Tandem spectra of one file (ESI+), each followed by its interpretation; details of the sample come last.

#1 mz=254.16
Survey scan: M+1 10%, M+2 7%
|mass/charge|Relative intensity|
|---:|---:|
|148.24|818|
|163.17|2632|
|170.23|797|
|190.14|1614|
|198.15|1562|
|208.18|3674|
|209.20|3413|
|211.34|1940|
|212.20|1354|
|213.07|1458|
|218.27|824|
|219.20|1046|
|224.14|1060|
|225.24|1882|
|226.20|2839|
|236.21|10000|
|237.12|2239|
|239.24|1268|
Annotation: Tentative composition C10H24NO6+. The call may need more than this one scan. Retention time: 12.2 min. CE 35.

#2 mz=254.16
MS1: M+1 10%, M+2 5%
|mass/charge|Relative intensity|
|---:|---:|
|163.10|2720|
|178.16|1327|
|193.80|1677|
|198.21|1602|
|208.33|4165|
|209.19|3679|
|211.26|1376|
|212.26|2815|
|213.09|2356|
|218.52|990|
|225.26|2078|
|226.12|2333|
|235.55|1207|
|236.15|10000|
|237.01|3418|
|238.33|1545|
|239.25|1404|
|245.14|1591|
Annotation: Tentative composition C11H20N5O2+. The call may need more than this one scan. Retention time: 12.2 min. CE 35.

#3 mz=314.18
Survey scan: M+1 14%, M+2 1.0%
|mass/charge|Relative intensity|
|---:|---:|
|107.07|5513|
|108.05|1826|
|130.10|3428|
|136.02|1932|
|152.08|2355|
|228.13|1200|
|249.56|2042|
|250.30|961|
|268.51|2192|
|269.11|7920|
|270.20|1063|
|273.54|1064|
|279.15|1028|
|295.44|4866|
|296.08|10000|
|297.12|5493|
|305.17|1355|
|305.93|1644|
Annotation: Tentative composition C12H28NO8+. The call may need more than this one scan. Retention time: 12.3 min. CE 35.

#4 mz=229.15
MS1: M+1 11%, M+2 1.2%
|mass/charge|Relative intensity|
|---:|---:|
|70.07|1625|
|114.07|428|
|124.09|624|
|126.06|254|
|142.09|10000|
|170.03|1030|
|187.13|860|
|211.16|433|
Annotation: Tentative composition C11H21N2O3+. The call may need more than this one scan. Retention time: 12.4 min. CE 35.

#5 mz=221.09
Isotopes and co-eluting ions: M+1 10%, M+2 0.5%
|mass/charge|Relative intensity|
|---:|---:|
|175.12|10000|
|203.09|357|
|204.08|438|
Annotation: Tentative composition C11H13N2O3+. The call may need more than this one scan. Retention time: 12.4 min. CE 35.

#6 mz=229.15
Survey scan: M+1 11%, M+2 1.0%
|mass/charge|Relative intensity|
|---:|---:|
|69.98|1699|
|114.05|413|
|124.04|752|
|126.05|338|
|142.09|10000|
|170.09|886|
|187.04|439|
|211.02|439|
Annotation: Tentative composition C11H21N2O3+. The call may need more than this one scan. Retention time: 12.4 min. CE 35.

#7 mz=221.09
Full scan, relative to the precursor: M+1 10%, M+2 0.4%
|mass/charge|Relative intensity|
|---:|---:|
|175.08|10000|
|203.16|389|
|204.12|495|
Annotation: Tentative composition C11H13N2O3+. The call may need more than this one scan. Retention time: 12.4 min. CE 35.

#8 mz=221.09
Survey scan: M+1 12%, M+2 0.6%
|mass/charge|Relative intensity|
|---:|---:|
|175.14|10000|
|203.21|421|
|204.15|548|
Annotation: Tentative composition C11H13N2O3+. The call may need more than this one scan. Retention time: 12.5 min. CE 35.

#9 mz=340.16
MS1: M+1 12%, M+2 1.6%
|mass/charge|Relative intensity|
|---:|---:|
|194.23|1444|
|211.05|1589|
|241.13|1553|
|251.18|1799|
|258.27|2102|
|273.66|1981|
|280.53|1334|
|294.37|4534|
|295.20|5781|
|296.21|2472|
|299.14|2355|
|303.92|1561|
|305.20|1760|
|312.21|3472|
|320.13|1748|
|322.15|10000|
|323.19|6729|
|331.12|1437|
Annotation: Tentative composition C13H26NO9+. The call may need more than this one scan. Retention time: 12.5 min. CE 35.

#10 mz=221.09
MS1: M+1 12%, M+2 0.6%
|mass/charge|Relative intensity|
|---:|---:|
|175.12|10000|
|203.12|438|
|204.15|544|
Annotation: Tentative composition C11H13N2O3+. The call may need more than this one scan. Retention time: 12.5 min. CE 35.

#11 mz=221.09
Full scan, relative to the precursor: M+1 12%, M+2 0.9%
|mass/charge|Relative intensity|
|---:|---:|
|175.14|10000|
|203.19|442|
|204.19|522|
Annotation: Tentative composition C11H13N2O3+. The call may need more than this one scan. Retention time: 12.6 min. CE 35.

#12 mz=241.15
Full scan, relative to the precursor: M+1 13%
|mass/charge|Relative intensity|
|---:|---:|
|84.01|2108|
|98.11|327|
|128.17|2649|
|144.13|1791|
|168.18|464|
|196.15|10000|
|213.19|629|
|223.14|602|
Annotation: Tentative composition C12H21N2O3+. The call may need more than this one scan. Retention time: 12.6 min. CE 35.

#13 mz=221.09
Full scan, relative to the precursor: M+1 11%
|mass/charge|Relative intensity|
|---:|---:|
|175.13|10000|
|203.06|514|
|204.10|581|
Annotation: Tentative composition C11H13N2O3+. The call may need more than this one scan. Retention time: 12.6 min. CE 35.

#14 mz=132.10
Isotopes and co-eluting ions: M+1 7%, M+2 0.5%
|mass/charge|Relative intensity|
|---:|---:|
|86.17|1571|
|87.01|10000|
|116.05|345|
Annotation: Tentative composition C6H14NO2+. The call may need more than this one scan. Retention time: 12.7 min. CE 35.

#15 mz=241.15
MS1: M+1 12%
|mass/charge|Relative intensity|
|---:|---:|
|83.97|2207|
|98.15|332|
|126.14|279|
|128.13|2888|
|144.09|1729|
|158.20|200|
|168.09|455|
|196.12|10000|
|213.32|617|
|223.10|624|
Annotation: Tentative composition C12H21N2O3+. The call may need more than this one scan. Retention time: 12.7 min. CE 35.

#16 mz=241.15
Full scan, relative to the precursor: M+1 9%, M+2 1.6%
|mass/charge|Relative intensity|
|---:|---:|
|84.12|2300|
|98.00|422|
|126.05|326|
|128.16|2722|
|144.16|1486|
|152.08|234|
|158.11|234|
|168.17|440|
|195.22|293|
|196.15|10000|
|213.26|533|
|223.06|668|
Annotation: Tentative composition C12H21N2O3+. The call may need more than this one scan. Retention time: 12.7 min. CE 35.

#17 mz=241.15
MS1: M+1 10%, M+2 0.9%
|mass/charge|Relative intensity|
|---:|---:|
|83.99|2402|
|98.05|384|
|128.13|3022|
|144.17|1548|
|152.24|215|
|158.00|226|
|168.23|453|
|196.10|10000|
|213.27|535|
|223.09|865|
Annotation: Tentative composition C12H21N2O3+. The call may need more than this one scan. Retention time: 12.7 min. CE 35.

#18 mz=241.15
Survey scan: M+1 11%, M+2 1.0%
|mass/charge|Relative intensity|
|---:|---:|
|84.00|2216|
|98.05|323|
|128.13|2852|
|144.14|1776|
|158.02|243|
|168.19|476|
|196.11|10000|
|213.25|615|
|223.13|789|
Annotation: Tentative composition C12H21N2O3+. The call may need more than this one scan. Retention time: 12.8 min. CE 35.

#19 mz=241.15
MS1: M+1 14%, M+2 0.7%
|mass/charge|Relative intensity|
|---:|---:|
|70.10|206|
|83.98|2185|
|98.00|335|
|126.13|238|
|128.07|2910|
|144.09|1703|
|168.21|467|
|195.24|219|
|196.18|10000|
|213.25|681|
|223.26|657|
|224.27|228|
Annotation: Tentative composition C12H21N2O3+. The call may need more than this one scan. Retention time: 12.8 min. CE 35.

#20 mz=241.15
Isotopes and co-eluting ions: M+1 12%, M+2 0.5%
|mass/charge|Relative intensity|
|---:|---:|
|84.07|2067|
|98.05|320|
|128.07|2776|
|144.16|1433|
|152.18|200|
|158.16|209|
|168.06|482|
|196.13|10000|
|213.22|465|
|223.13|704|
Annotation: Tentative composition C12H21N2O3+. The call may need more than this one scan. Retention time: 12.8 min. CE 35.

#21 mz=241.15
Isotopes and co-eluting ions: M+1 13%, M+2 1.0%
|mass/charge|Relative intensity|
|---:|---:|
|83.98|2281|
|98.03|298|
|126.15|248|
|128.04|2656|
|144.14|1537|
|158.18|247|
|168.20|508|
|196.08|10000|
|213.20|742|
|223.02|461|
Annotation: Tentative composition C12H21N2O3+. The call may need more than this one scan. Retention time: 12.9 min. CE 35.

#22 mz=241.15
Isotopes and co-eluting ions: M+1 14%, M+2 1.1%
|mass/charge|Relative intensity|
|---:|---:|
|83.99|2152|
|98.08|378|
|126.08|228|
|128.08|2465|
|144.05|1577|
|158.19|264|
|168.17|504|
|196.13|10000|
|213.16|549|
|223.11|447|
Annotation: Tentative composition C12H21N2O3+. The call may need more than this one scan. Retention time: 12.9 min. CE 35.

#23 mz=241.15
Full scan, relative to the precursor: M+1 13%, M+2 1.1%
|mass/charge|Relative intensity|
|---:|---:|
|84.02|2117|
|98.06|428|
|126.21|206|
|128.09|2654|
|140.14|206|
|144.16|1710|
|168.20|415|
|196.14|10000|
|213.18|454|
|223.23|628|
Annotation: Tentative composition C12H21N2O3+. The call may need more than this one scan. Retention time: 12.9 min. CE 35.

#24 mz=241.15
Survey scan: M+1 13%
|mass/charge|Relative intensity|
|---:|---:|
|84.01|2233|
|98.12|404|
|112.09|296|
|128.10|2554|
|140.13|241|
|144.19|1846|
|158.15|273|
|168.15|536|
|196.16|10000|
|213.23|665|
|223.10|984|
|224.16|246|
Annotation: Tentative composition C12H21N2O3+. The call may need more than this one scan. Retention time: 13.0 min. CE 35.

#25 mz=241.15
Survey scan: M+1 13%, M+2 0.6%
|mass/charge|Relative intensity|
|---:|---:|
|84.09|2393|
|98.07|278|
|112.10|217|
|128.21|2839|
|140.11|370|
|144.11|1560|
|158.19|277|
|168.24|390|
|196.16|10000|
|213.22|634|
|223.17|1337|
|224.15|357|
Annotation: Tentative composition C12H21N2O3+. The call may need more than this one scan. Retention time: 13.0 min. CE 35.

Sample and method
Listed for the study as a whole: Medicago truncatula, blank sample
Acquired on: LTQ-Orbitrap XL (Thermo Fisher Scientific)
This injection: tissue: shoot; cultivar: Jemalong A17; treatment: Unlabeled
Dataset: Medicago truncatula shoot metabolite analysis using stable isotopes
